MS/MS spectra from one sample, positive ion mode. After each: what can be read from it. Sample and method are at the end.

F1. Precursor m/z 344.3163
43.053   197 [C3H7+]
44.049   90 [C2H6N+]
56.049   160 [C3H6N+]
57.070   78 [C4H9+]
67.054   38
69.069   28
71.085   43 [C5H11+]
74.060   234 [C3H8NO+]
85.965   62
88.076   1000 [C4H10NO+]
88.114   38
91.053   47
102.090   49 [C5H12NO+]
105.071   60
131.000   48
149.023   42
168.094   29
182.110   21
195.115   35
197.058   21
222.868   34
282.055   35
Call: Ion C20H42NO3+, likely [M+H]+ of C20H41NO3; structure open. Confidence 0.80. RT = 113 s

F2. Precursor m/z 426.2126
43.054   232 [C3H7+]
77.038   338 [C6H5+]
79.054   113 [C6H7+]
81.070   124 [C6H9+]
83.049   91 [C5H7O+]
91.053   258 [C7H7+]
93.070   1000 [C7H9+]
107.085   619 [C8H11+]
111.044   75 [C6H7O2+]
119.086   68 [C9H11+]
123.045   81 [C7H7O2+]
133.065   88 [C9H9O+]
135.116   784 [C10H15+]
139.039   343 [C7H7O3+]
143.084   69 [C11H11+]
167.084   101 [C13H11+]
171.080   79 [C12H11O+]
177.016   62
185.095   102 [C13H13O+]
195.080   77 [C14H11O+]
213.089   70
227.068   81
Call: Ion C21H32NO8+, likely [M+NH4]+ of C21H28O8; structure open. A better scan would help confirm this. Confidence 0.72. RT = 115 s

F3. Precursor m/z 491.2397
81.071   274
84.044   376 [C4H6NO+]
101.071   186 [C4H9N2O+]
102.055   190 [C4H8NO2+]
129.066   217 [C5H9N2O2+]
130.050   865 [C5H8NO3+]
137.133   511 [C10H17+]
147.077   1000 [C5H11N2O3+]
175.038   159 [C10H7O3+]
189.054   304 [C11H9O3+]
194.045   186 [C9H8NO4+]
209.045   208 [C10H9O5+]
229.086   182 [C14H13O3+]
235.062   274 [C15H9NO2+•]
263.095   158 [C17H13NO2+•]
267.138   198 [C18H19O2+]
271.098   176
285.149   210 [C18H21O3+]
313.143   791 [C19H21O4+]
330.170   507 [C19H24NO4+]
345.170   475 [C20H25O5+]
441.202   252 [C24H29N2O6+ (loss of CH6O2)]
Call: Tentative composition C25H35N2O8+. A better scan would help confirm this. Confidence 0.85. RT = 109 s

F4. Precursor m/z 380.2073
137.133   51
138.136   45
145.100   56
197.131   82 [C15H17+]
211.148   122 [C16H19+]
239.143   135 [C17H19O+]
243.139   69
262.114   30
267.138   54 [C18H19O2+]
271.169   1000 [C18H23O2+]
271.253   35
280.126   77
285.148   63 [C18H21O3+ (loss of C2H9NO3)]
299.163   189 [C19H23O3+ (loss of CH7NO3)]
300.167   33
313.143   155 [C19H21O4+ (loss of CH9NO2)]
317.174   270 [C19H25O4+ (loss of CH5NO2)]
327.157   96 [C20H23O4+ (loss of 2 H2O + NH3)]
345.170   265 [C20H25O5+ (loss of H2O + NH3)]
346.170   35
363.200   76
380.207   164 [precursor]
Call: Tentative composition C20H30NO6+. Confidence 0.70. RT = 118 s.
Structure candidates for C20H26O6 [M+NH4]+, most likely first: C=CC1(C)CCC2C(C)(C)C3C=C(CC(=O)OC)C2(OC3=O)C1C(=O)O, p=16%; gibberellin A25, C=C1CC23CC1CCC2C1(C(=O)O)CCCC(C)(C(=O)O)C1C3C(=O)O, p=9%; C=C1CC23CC1CCC2C12CC(OC)C(O)C(C)(C(=O)O1)C2C3C(=O)O, p=7%; other, p=68%

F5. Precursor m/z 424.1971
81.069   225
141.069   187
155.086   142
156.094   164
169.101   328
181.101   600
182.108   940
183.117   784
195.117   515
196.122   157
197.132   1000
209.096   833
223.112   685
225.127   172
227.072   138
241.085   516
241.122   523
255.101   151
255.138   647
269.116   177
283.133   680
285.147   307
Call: Reads as calcium adduct ion (CaC17H36O9+). Confidence 0.56. RT = 111 s

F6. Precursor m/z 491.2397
57.069   188 [C4H9+]
69.069   157 [C5H9+]
81.070   692 [C6H9+]
84.044   803 [C4H6NO+]
93.070   97 [C7H9+]
95.085   486 [C7H11+]
102.055   143 [C4H8NO2+]
109.101   96 [C8H13+]
130.050   987 [C5H8NO3+]
135.043   105 [C8H7O2+]
137.060   256 [C8H9O2+]
137.132   643 [C10H17+]
139.039   241 [C7H7O3+]
147.044   110 [C9H7O2+]
147.077   228 [C5H11N2O3+]
149.023   467 [C8H5O3+]
163.039   147 [C9H7O3+]
177.018   188 [C9H5O4+]
181.049   1000 [C9H9O4+]
191.034   132 [C10H7O4+]
209.044   688 [C10H9O5+]
217.085   96 [C13H13O3+]
Call: Tentative composition C25H35N2O8+. Likely class: Carboxylic acids and derivatives. Confidence 0.81. RT = 104 s

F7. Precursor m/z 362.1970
57.069   35
81.070   87 [C6H9+]
95.086   24
137.132   1000 [C10H17+]
138.135   54
151.037   28
163.040   40
166.049   156 [C8H8NO3+]
169.100   23
193.049   28
194.045   74 [C9H8NO4+]
209.044   79 [C10H9O5+]
226.071   243 [C10H12NO5+]
256.142   25
257.153   32
270.158   24
271.170   24
292.077   25
313.141   39
317.174   31
345.169   49 [C20H25O5+ (loss of NH3)]
362.197   108 [precursor]
Call: Tentative composition C20H28NO5+. Confidence 0.69. RT = 120 s

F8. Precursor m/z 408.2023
41.037   249
143.086   487 [C11H11+]
155.085   442 [C12H11+]
157.100   422 [C12H13+]
165.068   467
168.093   328 [C13H12+•]
169.101   1000 [C13H13+]
179.085   376 [C14H11+]
181.064   281 [C13H9O+]
181.099   562
182.109   343 [C14H14+•]
183.116   605 [C14H15+]
194.109   618 [C15H14+•]
195.118   518
197.132   379 [C15H17+]
207.117   280 [C16H15+]
209.096   470 [C15H13O+]
209.133   849
211.111   440 [C15H15O+]
225.126   768 [C16H17O+]
235.111   505
253.123   631
Call: Ion C21H30NO7+, likely [M+NH4]+ of C21H26O7; structure open. Confidence 0.77. RT = 115 s

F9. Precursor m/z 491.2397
43.054   112 [C3H7+]
57.069   171 [C4H9+]
69.069   128 [C5H9+]
79.054   111 [C6H7+]
81.069   745 [C6H9+]
84.044   1000 [C4H6NO+]
95.085   368 [C7H11+]
101.071   166 [C4H9N2O+]
130.050   982 [C5H8NO3+]
137.060   154 [C8H9O2+]
137.132   541 [C10H17+]
139.039   255 [C7H7O3+]
147.042   125
147.077   381
149.024   554 [C8H5O3+]
151.039   191 [C8H7O3+]
163.039   115 [C9H7O3+]
177.019   197
181.049   852 [C9H9O4+]
189.091   100 [C12H13O2+]
191.033   131 [C10H7O4+]
209.044   791 [C10H9O5+]
Call: Tentative composition C25H35N2O8+. Likely class: Carboxylic acids and derivatives. Confidence 0.81. RT = 106 s

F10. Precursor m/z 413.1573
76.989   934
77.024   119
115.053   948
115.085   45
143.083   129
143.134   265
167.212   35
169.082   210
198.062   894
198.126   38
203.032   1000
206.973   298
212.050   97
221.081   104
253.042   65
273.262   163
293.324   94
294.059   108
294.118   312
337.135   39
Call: The ion is C21H26NaO7+. A better scan would help confirm this. Much of the strong signal is not assigned to this ion. RT = 117 s

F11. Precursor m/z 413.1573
55.054   333 [C4H7+]
55.077   22
72.079   169
79.055   1000 [C6H7+]
79.097   53
91.053   368
91.069   67
98.975   471
99.012   33
107.048   283 [C7H7O+]
107.077   36
147.078   335 [C8H12NaO+]
147.138   26
198.073   131
200.018   108
219.829   84
238.055   127
301.107   141 [C17H17O5+]
309.139   187
313.142   295
313.225   24
337.140   601 [C19H22NaO4+ (loss of C2H4O3)]
Call: Tentative composition C21H26NaO7+. Confidence 0.86. RT = 114 s

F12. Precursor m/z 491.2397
129.066   89 [C5H9N2O2+]
130.050   117 [C5H8NO3+]
137.133   306
147.077   636 [C5H11N2O3+]
148.079   37
175.038   46 [C10H7O3+]
267.139   39 [C18H19O2+]
305.076   70 [C14H13N2O6+]
313.143   353 [C19H21O4+]
317.174   47 [C19H25O4+]
323.086   41 [C14H15N2O7+]
330.170   119 [C19H24NO4+]
331.171   38
345.169   395 [C20H25O5+]
355.116   73
413.202   40
415.224   35 [C23H31N2O5+ (loss of C2H4O3)]
441.203   434 [C24H29N2O6+ (loss of CH6O2)]
442.186   223 [C24H28NO7+ (loss of CH7NO)]
459.212   318 [C24H31N2O7+ (loss of CH4O)]
474.212   42 [C25H32NO8+ (loss of NH3)]
491.239   1000 [precursor]
Call: Tentative composition C25H35N2O8+. Likely class: Carboxylic acids and derivatives. Confidence 0.82. RT = 109 s

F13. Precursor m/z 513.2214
140.984   95
205.047   98 [C9H10NaO4+]
245.117   75 [C15H17O3+]
273.086   96 [C14H13N2O4+]
274.067   181 [C12H13NNaO5+]
300.049   71 [C15H10NO6+]
318.010   47
318.060   103 [C15H12NO7+]
332.096   71
346.036   98
376.088   1000
377.065   57
377.089   61
377.814   43
383.185   51 [C23H27O5+]
393.133   52 [C23H21O6+]
395.084   52
449.121   86
468.197   96 [C24H31NNaO7+ (loss of CH3NO)]
481.193   53 [C24H30N2NaO7+ (loss of CH4O)]
496.190   110
513.220   929 [precursor]
Call: Tentative composition C25H34N2NaO8+. Another ion of the same compound would help confirm this. Confidence 0.83. RT = 107 s

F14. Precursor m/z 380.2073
105.070   56 [C8H9+]
119.086   58 [C9H11+]
133.101   47 [C10H13+]
143.085   103 [C11H11+]
145.101   268 [C11H13+]
155.086   96 [C12H11+]
156.092   60
157.101   126 [C12H13+]
167.086   67 [C13H11+]
169.101   232 [C13H13+]
171.080   63 [C12H11O+]
181.101   94 [C14H13+]
182.109   332 [C14H14+•]
183.116   168 [C14H15+]
196.125   247 [C15H16+•]
197.132   502 [C15H17+]
198.137   38
211.148   1000 [C16H19+]
217.085   115 [C13H13O3+]
221.132   47 [C17H17+]
224.119   41
239.143   165 [C17H19O+]
Call: Tentative composition C20H30NO6+. Confidence 0.56. RT = 116 s

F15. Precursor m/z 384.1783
188.031   338 [C8H7NNaO3+]
204.037   128
247.045   1000 [C10H10NNaO5+•]
247.124   28
248.052   45 [C10H11NNaO5+]
341.170   22
384.179   200 [precursor]
Call: Ion C20H27NNaO5+, likely [M+Na]+ of C20H27NO5; structure open. Confidence 0.73. RT = 121 s

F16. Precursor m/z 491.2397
81.070   142 [C6H9+]
84.044   78 [C4H6NO+]
95.085   59 [C7H11+]
101.071   46 [C4H9N2O+]
109.101   42 [C8H13+]
129.066   63 [C5H9N2O2+]
130.049   222 [C5H8NO3+]
137.132   798 [C10H17+]
147.076   587 [C5H11N2O3+]
181.050   103 [C9H9O4+]
194.045   31
209.044   1000 [C10H9O5+]
209.117   35
210.047   35
226.070   164 [C10H12NO5+]
285.148   47 [C18H21O3+]
292.082   113 [C14H14NO6+]
310.091   52 [C14H16NO7+]
338.087   72 [C15H16NO8+]
345.168   72 [C20H25O5+]
362.196   33
491.237   67 [precursor]
Call: Tentative composition C25H35N2O8+. A better scan would help confirm this. Confidence 0.87. RT = 104 s

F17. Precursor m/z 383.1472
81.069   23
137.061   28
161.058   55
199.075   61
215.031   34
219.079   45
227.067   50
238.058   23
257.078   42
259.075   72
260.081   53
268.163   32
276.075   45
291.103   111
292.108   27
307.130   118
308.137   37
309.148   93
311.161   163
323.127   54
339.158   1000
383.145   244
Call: Ion C20H24NaO6+, likely [M+Na]+ of C20H24O6; structure open. RT = 108 s

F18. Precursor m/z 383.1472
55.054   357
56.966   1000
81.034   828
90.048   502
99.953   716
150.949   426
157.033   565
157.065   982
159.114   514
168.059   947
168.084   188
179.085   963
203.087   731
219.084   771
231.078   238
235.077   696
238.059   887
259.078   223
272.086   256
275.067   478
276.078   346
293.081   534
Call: Tentative composition C20H24NaO6+. RT = 108 s

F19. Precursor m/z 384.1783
55.018   64 [C3H3O+]
81.069   54 [C6H9+]
132.088   30
139.034   32
144.976   30
145.025   109 [C7H6NaO2+]
150.947   49
175.037   23
184.942   20
188.031   1000 [C8H7NNaO3+]
188.100   27
189.034   24
204.038   169 [C9H9NaO4+•]
213.158   36
230.018   64
247.044   87
282.952   33
Call: Ion C20H27NNaO5+, likely [M+Na]+ of C20H27NO5; structure open. Another ion of the same compound would help confirm this. Confidence 0.73. RT = 121 s

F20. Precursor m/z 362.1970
41.038   134 [C3H5+]
71.085   88 [C5H11+]
81.069   685 [C6H9+]
95.012   76 [C5H3O2+]
95.085   399 [C7H11+]
105.068   83
135.042   127
135.117   77 [C10H15+]
137.132   1000 [C10H17+]
149.024   221 [C8H5O3+]
166.050   338 [C8H8NO3+]
177.128   88 [C12H17O+]
181.049   175 [C9H9O4+]
187.076   91
193.049   222 [C10H9O4+]
201.163   86 [C15H21+]
207.097   103
209.044   321 [C10H9O5+]
213.090   127 [C14H13O2+]
270.119   115
327.159   104 [C20H23O4+ (loss of H2O + NH3)]
345.077   127
Call: Tentative composition C20H28NO5+. Confidence 0.81. RT = 121 s.
Structure candidates for C20H24O5 [M+NH4]+, most likely first: COc1c(OCC=C(C)CCC=C(C)C)c(=O)oc2c(O)cccc12, p=10%; COc1c(OCC=C(C)CCC=C(C)C)c2cccc(O)c2oc1=O, p=8%; COc1cccc2c(O)c(OCC=C(C)CCC=C(C)C)c(=O)oc12, p=5%; other, p=77%

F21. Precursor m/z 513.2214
67.002   95 [H3O4+]
69.070   127 [C5H9+]
94.025   372
95.033   260
123.051   153
125.068   386 [C4H10N2NaO+]
152.032   428 [C5H7NNaO3+]
158.059   281 [C10H8NO+]
189.016   448 [C8H6NaO4+]
205.045   460 [C6H9N2O6+]
244.939   210
251.122   137
259.067   95 [C11H12N2NaO4+]
273.083   413 [C12H14N2NaO4+]
273.300   111
274.069   1000 [C12H13NNaO5+]
317.075   113
318.058   464 [C13H13NNaO7+]
331.088   85 [C14H16N2NaO6+]
348.091   263 [C14H17N2NaO7+•]
391.125   199 [C19H21NO8+•]
402.988   111
Call: Tentative composition C25H34N2NaO8+. Another ion of the same compound would help confirm this. Confidence 0.78. RT = 107 s

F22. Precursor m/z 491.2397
41.038   326 [C3H5+]
67.054   169 [C5H7+]
69.069   413 [C5H9+]
81.069   279 [C6H9+]
83.061   150 [C4H7N2+]
84.044   633 [C4H6NO+]
95.086   375 [C7H11+]
130.050   1000 [C5H8NO3+]
137.132   216 [C10H17+]
147.044   476 [C9H7O2+]
147.078   126
149.058   135 [C9H9O2+]
161.023   507 [C9H5O3+]
173.060   128 [C11H9O2+]
175.038   458 [C10H7O3+]
189.054   209 [C11H9O3+]
191.068   135
201.054   169 [C12H9O3+]
201.090   297 [C13H13O2+]
203.033   276 [C11H7O4+]
211.074   162 [C14H11O2+]
229.084   127 [C14H13O3+]
Call: Tentative composition C25H35N2O8+. A better scan would help confirm this. Confidence 0.80. RT = 109 s

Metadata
Source: Thapsia garganica
Preparation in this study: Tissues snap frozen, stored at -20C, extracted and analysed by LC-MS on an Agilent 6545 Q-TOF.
Study: Thapsia Chemical Defense
Accession: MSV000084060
